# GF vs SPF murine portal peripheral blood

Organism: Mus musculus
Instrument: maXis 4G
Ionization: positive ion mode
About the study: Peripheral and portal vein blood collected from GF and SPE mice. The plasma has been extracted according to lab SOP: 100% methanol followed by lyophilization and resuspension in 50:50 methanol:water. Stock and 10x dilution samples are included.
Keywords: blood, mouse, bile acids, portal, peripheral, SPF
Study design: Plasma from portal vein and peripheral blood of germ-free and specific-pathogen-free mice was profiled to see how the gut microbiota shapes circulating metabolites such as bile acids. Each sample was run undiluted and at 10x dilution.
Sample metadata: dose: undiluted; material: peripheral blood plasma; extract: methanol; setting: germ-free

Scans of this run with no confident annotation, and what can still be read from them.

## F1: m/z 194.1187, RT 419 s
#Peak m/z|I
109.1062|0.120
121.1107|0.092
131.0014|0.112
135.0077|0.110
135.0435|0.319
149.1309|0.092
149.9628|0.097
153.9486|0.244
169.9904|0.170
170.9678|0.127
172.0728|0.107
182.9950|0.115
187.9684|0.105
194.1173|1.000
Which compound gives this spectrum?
Tentative composition C11H16NO2+. A better scan would help confirm this.

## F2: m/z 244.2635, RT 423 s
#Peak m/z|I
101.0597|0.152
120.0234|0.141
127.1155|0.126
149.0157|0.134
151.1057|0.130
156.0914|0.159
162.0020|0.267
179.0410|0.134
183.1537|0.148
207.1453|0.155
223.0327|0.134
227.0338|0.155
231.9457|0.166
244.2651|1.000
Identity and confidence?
Tentative composition C15H34NO+. Some main peaks are unassigned, so the spectrum may be mixed.

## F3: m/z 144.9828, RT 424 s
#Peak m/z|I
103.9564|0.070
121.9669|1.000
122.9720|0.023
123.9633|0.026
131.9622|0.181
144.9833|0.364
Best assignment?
Reads as inorganic or metal-containing ion. A better scan would help confirm this.

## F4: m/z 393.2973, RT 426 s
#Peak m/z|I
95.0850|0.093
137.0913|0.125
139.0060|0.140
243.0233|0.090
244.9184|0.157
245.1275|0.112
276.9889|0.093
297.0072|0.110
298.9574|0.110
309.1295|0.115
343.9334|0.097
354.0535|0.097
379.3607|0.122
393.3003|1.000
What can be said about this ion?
Tentative composition C22H42NaO4+. Another ion of the same compound would help confirm this.

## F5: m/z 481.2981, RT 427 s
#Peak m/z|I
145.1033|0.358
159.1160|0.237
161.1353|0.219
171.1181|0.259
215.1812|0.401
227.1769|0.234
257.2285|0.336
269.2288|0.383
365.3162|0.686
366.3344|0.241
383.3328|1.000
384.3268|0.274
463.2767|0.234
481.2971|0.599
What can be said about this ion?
Small ions: 171.1181 C13H15+. No formula scored well. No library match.

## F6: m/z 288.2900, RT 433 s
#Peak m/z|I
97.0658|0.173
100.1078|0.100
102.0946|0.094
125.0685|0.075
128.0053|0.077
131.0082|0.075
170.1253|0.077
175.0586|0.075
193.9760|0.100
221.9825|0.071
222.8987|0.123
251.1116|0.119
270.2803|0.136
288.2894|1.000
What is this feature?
The ion is C17H38NO2+.

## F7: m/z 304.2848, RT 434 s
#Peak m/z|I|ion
88.0769|0.042|C4H10NO+
118.0886|0.019|
122.0833|0.032|
160.0376|0.013|
195.9380|0.011|
221.0406|0.015|
256.2639|0.218|C16H34NO+
257.2680|0.061|
258.2658|0.018|
262.0255|0.011|
265.0877|0.015|
289.0204|0.011|
302.2697|0.021|
304.2849|1.000|precursor
Best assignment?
Tentative composition C17H38NO3+.

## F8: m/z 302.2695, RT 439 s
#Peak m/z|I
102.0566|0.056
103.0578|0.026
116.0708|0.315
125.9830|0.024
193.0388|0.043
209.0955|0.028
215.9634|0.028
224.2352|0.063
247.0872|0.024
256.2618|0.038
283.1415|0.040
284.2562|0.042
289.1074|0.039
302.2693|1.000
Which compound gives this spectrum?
Tentative composition C17H36NO3+.

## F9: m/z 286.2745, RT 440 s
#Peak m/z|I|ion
86.0604|0.055|C4H8NO+
100.0767|0.062|C5H10NO+
238.2629|0.018|
268.2644|0.887|C17H34NO+
269.2676|0.201|
286.2744|1.000|precursor
Best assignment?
Ion C17H36NO2+, likely [M+H]+ of C17H35NO2; structure open. A better scan would help confirm this.

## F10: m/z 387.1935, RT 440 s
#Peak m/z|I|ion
83.0491|0.031|
101.0600|0.023|
147.0654|0.025|
175.0154|0.745|C6H8O4P+
176.0196|0.080|
183.0682|0.023|
193.0261|0.053|C6H10O5P+
227.0438|0.056|
231.0792|0.077|C10H16O4P+
275.0666|0.070|
331.1316|1.000|C15H24O6P+
332.1350|0.190|
333.1374|0.030|
387.1927|0.876|precursor
What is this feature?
Tentative composition C19H32O6P+.
Possible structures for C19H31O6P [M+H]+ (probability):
  CC(C)(C)c1ccc(OP2(=O)OCC(CO)(CO)CO2)c(C(C)(C)C)c1 (in silico), p=18%
  something else, p=82%

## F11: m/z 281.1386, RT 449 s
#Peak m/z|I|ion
83.0493|0.100|C5H7O+
85.0311|0.074|
87.0457|0.051|
101.0623|0.046|
107.0854|0.168|C8H11+
108.0890|0.051|
111.0434|0.083|
129.0542|0.085|
130.0611|0.038|
135.0814|1.000|C9H11O+
135.1175|0.036|
136.0875|0.066|
147.0661|0.175|C6H11O4+
281.1386|0.087|precursor
What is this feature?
Tentative composition C15H21O5+. A better scan would help confirm this.

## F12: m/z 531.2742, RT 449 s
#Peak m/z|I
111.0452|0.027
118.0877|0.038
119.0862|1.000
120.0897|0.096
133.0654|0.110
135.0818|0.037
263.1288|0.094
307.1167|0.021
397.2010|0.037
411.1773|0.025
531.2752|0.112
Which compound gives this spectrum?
Small ions: 119.0862 C9H11+. Tentative formulas, best first: C25H43N2O8S+ (score 0.11, explains 100%). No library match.

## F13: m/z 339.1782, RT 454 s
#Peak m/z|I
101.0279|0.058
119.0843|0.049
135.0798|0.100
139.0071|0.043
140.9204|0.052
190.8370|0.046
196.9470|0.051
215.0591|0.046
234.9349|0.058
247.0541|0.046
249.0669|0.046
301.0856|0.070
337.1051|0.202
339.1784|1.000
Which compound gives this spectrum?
The ion is C16H28NaO6+. Another ion of the same compound would help confirm this.

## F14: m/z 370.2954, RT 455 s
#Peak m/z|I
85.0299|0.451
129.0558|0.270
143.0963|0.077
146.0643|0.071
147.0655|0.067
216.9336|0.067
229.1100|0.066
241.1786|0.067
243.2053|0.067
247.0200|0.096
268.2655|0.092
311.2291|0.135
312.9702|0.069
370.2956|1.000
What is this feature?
Tentative composition C21H40NO4+.

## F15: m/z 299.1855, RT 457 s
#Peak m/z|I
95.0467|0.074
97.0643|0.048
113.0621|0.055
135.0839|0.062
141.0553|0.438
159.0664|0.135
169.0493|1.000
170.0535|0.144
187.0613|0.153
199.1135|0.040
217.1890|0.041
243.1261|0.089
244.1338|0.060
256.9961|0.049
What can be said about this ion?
Ion C16H27O5+, likely [M+H]+ of C16H26O5; structure open.

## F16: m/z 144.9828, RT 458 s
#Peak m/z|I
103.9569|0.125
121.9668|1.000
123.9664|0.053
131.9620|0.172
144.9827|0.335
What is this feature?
Reads as chromium adduct ion (CrC2H7NO3+). A better scan would help confirm this.

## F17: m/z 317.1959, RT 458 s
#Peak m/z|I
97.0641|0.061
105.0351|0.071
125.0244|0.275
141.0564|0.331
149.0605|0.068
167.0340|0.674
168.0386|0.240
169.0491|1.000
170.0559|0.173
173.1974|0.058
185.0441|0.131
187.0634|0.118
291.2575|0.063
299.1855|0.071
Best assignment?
Tentative composition C16H29O6+.

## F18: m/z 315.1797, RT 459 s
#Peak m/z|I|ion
125.0237|0.569|C6H5O3+
139.0362|0.034|
167.0345|1.000|C8H7O4+
168.0393|0.157|
169.0527|0.091|
185.0474|0.160|
186.0483|0.031|
223.0625|0.042|
223.0928|0.035|
241.1048|0.121|
242.1081|0.025|
281.0529|0.034|
299.1833|0.041|
313.1615|0.025|
What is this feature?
Tentative composition C16H27O6+. Another ion of the same compound would help confirm this.

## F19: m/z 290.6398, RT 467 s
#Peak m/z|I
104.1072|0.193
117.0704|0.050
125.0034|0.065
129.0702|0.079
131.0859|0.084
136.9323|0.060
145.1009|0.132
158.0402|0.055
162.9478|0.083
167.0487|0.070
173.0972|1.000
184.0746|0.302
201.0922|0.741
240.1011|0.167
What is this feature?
No formula scored well. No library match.

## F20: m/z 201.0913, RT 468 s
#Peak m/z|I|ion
97.9924|0.064|
115.0570|0.102|
116.9758|0.065|
121.1032|0.065|
129.0714|0.074|C10H9+
131.0896|0.071|
145.1011|0.290|C11H13+
146.1059|0.203|
158.9673|0.070|
173.0576|0.063|
173.0962|1.000|C12H13O+
174.0988|0.074|
176.9909|0.085|
201.0915|0.523|precursor
Identity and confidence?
Ion C13H13O2+, likely [M+H]+ of C13H12O2; structure open.

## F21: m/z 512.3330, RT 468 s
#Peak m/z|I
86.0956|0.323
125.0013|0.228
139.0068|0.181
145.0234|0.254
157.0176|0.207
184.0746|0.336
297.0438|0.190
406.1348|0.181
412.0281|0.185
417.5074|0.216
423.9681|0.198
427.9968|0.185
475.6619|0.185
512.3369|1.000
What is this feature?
Tentative composition C24H51NO8P+. A better scan would help confirm this. Some main peaks are unassigned, so the spectrum may be mixed.

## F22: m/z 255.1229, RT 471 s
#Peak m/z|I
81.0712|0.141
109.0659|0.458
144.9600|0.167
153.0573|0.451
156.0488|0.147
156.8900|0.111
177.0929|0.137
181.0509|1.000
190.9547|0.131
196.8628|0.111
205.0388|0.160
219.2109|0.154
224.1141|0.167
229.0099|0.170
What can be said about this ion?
Tentative composition C13H19O5+. Some main peaks are unassigned, so the spectrum may be mixed.

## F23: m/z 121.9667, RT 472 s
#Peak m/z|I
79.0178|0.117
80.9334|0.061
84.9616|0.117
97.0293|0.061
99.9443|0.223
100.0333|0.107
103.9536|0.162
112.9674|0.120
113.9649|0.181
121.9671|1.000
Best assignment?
Reads as inorganic or metal-containing ion.

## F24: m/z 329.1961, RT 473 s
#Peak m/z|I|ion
79.0550|0.033|
81.0704|0.030|
109.0651|0.346|C7H9O+
125.0603|0.069|C7H9O2+
135.0447|0.071|C8H7O2+
137.0588|0.048|
153.0555|0.226|C8H9O3+
171.0688|0.027|
181.0508|1.000|C9H9O4+
182.0525|0.100|
199.0606|0.319|C9H11O5+
200.0690|0.052|
255.1215|0.214|
256.1233|0.023|
Annotation?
Ion C17H29O6+, likely [M+H]+ of C17H28O6; structure open.
Possible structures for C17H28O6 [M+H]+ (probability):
  2,3-bis(butoxycarbonyl)cyclohexane-1-carboxylic acid, CCCCOC(=O)C1CCCC(C(=O)O)C1C(=O)OCCCC, p=14%
  3,5-bis(butoxycarbonyl)cyclohexane-1-carboxylic acid, CCCCOC(=O)C1CC(C(=O)O)CC(C(=O)OCCCC)C1, p=8%
  3,4-bis(butoxycarbonyl)cyclohexane-1-carboxylic acid, CCCCOC(=O)C1CCC(C(=O)O)CC1C(=O)OCCCC, p=6%
  CC(C)COC(=O)C1CCCC(C(=O)O)C1C(=O)OCC(C)C, p=6%
  2,6-bis(butoxycarbonyl)cyclohexane-1-carboxylic acid, CCCCOC(=O)C1CCCC(C(=O)OCCCC)C1C(=O)O, p=4%
  something else, p=62%

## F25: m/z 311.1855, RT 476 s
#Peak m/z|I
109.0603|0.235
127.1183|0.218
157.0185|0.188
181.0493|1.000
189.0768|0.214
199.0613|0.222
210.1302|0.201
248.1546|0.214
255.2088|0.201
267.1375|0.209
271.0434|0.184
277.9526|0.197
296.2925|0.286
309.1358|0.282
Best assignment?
Tentative composition C17H27O5+. A better scan would help confirm this. Some main peaks are unassigned, so the spectrum may be mixed.

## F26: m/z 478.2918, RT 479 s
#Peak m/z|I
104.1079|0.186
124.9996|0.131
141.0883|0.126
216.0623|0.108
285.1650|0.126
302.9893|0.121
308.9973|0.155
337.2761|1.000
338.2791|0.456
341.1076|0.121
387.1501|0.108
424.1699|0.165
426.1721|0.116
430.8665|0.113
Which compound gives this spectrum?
Tentative composition C23H45NO7P+.

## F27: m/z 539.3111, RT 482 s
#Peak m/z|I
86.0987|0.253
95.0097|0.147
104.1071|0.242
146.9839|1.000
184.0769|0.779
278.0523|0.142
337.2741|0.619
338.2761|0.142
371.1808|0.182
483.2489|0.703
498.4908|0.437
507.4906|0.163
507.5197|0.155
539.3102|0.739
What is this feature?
Neutral losses: C4H8 to 483.2489. Small ions: 104.1071 C5H14NO+. Possible markers: 104.1071 (choline). No formula scored well. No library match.

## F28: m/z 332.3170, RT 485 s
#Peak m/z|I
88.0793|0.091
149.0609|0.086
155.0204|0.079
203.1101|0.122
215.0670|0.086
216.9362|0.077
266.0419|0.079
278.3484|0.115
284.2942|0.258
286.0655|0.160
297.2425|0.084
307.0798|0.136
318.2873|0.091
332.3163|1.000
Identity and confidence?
Tentative composition C19H42NO3+. A better scan would help confirm this.

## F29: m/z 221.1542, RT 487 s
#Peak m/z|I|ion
123.0422|0.076|
123.0802|0.050|C8H11O+
125.0217|0.081|
126.0638|0.061|
137.0959|0.110|C9H13O+
148.0821|0.091|
151.0756|0.284|C9H11O2+
152.0692|0.064|
161.0948|0.081|
165.0661|0.073|
165.0918|1.000|C10H13O2+
175.1502|0.103|
191.0038|0.051|
207.1324|0.060|
What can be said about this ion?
Ion C14H21O2+, likely [M+H]+ of C14H20O2; structure open.
Possible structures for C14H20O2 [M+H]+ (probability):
  2,2,5,7,8-Pentamethyl-6-chromanol, Cc1c(C)c2c(c(C)c1O)CCC(C)(C)O2, p=11%
  CC(C)(C)C1=CC(=O)C(C(C)(C)C)=CC1=O, p=11%
  6-methoxy-2,2,7,8-tetramethyl-3,4-dihydrochromene, COc1cc2c(c(C)c1C)OC(C)(C)CC2, p=4%
  something else, p=74%
